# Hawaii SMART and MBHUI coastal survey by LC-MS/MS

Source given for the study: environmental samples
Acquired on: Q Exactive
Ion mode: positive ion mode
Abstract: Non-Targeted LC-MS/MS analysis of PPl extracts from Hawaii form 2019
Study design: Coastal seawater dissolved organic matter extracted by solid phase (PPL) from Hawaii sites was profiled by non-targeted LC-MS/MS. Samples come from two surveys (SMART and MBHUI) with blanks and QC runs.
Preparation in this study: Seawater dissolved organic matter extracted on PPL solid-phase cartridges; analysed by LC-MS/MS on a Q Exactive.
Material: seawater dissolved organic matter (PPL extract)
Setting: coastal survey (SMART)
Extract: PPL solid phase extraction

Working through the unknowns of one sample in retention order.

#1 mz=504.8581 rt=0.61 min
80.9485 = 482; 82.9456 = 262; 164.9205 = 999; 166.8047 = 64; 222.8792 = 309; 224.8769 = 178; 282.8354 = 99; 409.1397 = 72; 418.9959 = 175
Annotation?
Reads as inorganic or metal-containing ion. Estimated probability 0.80.

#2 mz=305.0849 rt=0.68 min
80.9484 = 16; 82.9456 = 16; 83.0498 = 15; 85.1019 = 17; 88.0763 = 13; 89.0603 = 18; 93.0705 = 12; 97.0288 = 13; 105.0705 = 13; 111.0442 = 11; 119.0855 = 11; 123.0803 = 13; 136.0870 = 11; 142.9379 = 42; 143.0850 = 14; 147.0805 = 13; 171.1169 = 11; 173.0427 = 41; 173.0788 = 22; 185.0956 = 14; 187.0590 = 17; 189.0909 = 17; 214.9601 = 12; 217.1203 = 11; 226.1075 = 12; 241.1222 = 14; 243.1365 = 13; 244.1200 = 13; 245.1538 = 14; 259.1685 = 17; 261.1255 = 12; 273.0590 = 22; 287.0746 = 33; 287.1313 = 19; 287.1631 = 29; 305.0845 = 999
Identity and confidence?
Precursor loses H2O to 287.0746, CH4O to 273.0590, C5H8O4 to 173.0427. Small ions: 171.1169 C13H15+, 136.0870 C7H10N3+, 123.0803 C8H11O+, 119.0855 C9H11+, 111.0442 C6H7O2+, 105.0705 C8H9+, 97.0288 C5H5O2+, 93.0705 C7H9+, 89.0603 C4H9O2+, 88.0763 C4H10NO+, 85.1019 C6H13+, 83.0498 C5H7O+. Possible markers: 89.0603 (polyethylene glycol unit).

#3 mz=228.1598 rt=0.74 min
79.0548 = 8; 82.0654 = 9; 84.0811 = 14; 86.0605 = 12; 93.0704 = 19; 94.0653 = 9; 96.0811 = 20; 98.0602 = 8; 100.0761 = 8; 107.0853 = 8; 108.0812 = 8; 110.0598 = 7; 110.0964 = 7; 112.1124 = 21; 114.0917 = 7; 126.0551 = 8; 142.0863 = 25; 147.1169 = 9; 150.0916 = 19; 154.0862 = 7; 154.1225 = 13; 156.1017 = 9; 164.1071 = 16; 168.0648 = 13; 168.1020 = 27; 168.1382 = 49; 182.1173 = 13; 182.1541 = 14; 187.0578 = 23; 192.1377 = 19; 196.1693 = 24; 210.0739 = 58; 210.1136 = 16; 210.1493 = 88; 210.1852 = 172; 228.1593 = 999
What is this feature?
Tentative composition C12H22NO3+.

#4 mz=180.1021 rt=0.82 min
80.0500 = 6 = C5H6N+; 85.0291 = 22 = C4H5O2+; 91.0546 = 11 = C7H7+; 96.0449 = 9 = C5H6NO+; 106.0657 = 9 = C7H8N+; 107.0730 = 5; 108.0811 = 5 = C7H10N+; 120.0810 = 10 = C8H10N+; 121.0652 = 27 = C8H9O+; 121.0889 = 82 = C8H11N+•; 122.0961 = 7 = C8H12N+; 124.0761 = 6 = C7H10NO+; 127.0392 = 16; 134.0601 = 7 = C8H8NO+; 134.0964 = 33 = C9H12N+; 138.0912 = 9 = C8H12NO+; 145.0496 = 8; 148.0759 = 6 = C9H10NO+; 152.0706 = 15 = C8H10NO2+; 152.1067 = 10 = C9H14NO+; 162.0550 = 16; 162.0911 = 104 = C10H12NO+; 162.1275 = 7; 180.1020 = 999 = C10H14NO2+ precursor
What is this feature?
Ion C10H14NO2+, likely [M+H]+ of C10H13NO2; structure open. Estimated probability 0.88.
Candidates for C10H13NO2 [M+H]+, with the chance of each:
0.09 fusaric acid, CCCCc1ccc(C(=O)O)nc1
0.04 3-(5-ethyl-2-pyridinyl)propanoic acid, CCc1ccc(CCC(=O)O)nc1
0.87 other

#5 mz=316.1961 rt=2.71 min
86.0970 = 14; 87.0447 = 999 = C4H7O2+; 89.0603 = 43 = C4H9O2+; 93.0704 = 13; 95.0498 = 11; 99.0447 = 16; 105.0705 = 10; 109.0652 = 12; 113.0602 = 23; 114.0919 = 15; 131.0706 = 50 = C6H11O3+; 139.0757 = 13; 149.0965 = 17; 152.1436 = 193 = C10H18N+; 157.0863 = 25; 161.0971 = 11; 163.1124 = 19; 175.0967 = 212; 191.0709 = 12; 191.1065 = 13; 217.0864 = 18; 221.0816 = 13; 235.0610 = 16; 235.0966 = 33; 245.0826 = 14; 245.1166 = 14; 253.1073 = 23; 263.0564 = 12; 263.0916 = 31; 263.1497 = 35; 281.0273 = 14; 281.0666 = 18; 281.1026 = 60; 281.1336 = 12; 299.0765 = 19; 299.1126 = 31
Annotation?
Tentative composition C12H30NO8+. Estimated probability 0.66.

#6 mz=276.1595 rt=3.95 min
84.0814 = 813 = C5H10N+; 91.0547 = 37 = C7H7+; 93.0704 = 25; 95.0496 = 29; 99.0446 = 34 = C5H7O2+; 100.0760 = 29; 107.0858 = 33 = C8H11+; 111.0443 = 24; 111.0807 = 25; 126.0915 = 35 = C7H12NO+; 135.0806 = 33 = C9H11O+; 149.0964 = 49 = C10H13O+; 153.0908 = 43 = C9H13O2+; 161.0960 = 22; 163.0753 = 33 = C10H11O2+; 167.1066 = 22; 177.0909 = 66 = C11H13O2+; 179.1066 = 40 = C11H15O2+; 181.0860 = 38 = C10H13O3+; 189.0913 = 43 = C12H13O2+; 195.1015 = 100 = C11H15O3+; 199.0971 = 31; 205.0856 = 52 = C12H13O3+; 205.1226 = 39 = C13H17O2+; 213.1124 = 72; 223.0966 = 146; 223.1314 = 70; 230.1542 = 33 = C15H20NO+; 232.1332 = 26; 241.1071 = 130; 241.1436 = 47; 258.0753 = 60; 258.1144 = 41; 258.1494 = 185 = C16H20NO2+; 259.1174 = 95; 276.1597 = 999 = C16H22NO3+ precursor
Annotation?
Ion C16H22NO3+, likely [M+H]+ of C16H21NO3; structure open. Estimated probability 0.80.

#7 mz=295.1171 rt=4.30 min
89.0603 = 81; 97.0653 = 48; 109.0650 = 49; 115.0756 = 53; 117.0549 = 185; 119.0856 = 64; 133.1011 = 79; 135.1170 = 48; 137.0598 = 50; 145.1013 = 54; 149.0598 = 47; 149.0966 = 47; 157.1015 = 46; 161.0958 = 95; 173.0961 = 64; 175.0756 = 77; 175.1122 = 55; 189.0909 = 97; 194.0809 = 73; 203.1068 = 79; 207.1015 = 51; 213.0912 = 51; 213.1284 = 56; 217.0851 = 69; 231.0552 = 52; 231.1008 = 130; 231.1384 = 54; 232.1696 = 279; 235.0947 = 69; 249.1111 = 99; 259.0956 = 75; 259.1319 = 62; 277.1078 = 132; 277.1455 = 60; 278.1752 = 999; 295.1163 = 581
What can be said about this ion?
Precursor loses H2O to 277.1078, CH2O2 + H2O to 231.1008. Small ions: 145.1013 C11H13+, 133.1011 C10H13+, 119.0856 C9H11+, 117.0549 C5H9O3+, 115.0756 C6H11O2+, 89.0603 C4H9O2+.

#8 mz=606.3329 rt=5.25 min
87.0446 = 149 = C4H7O2+; 89.0602 = 169 = C4H9O2+; 99.0447 = 10; 103.0394 = 582 = C4H7O3+; 103.0757 = 47 = C5H11O2+; 107.0702 = 16; 113.0603 = 31; 117.0549 = 999 = C5H9O3+ (piece *CCOCC(=O)OC); 117.0915 = 21; 127.0757 = 43 = C7H11O2+; 131.0709 = 39; 133.0862 = 105 = C6H13O3+; 147.0652 = 52 = C6H11O4+; 147.1017 = 18; 157.0855 = 13; 161.0808 = 81 = C7H13O4+ (piece *CCOCCOCC(=O)OC); 175.0962 = 15; 177.1126 = 36; 201.1120 = 12; 207.1234 = 20; 235.1179 = 23; 249.1321 = 10; 296.1397 = 12; 606.3266 = 26
What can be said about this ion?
[M+NH4]+ of C25H48O15, probably COC(=O)COCCOCCOCCOCCOCCOCCOCCOCCOCCOCCOCC(=O)O. Estimated probability 0.71.
Candidates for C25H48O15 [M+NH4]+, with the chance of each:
0.71 COC(=O)COCCOCCOCCOCCOCCOCCOCCOCCOCCOCCOCC(=O)O
0.29 other
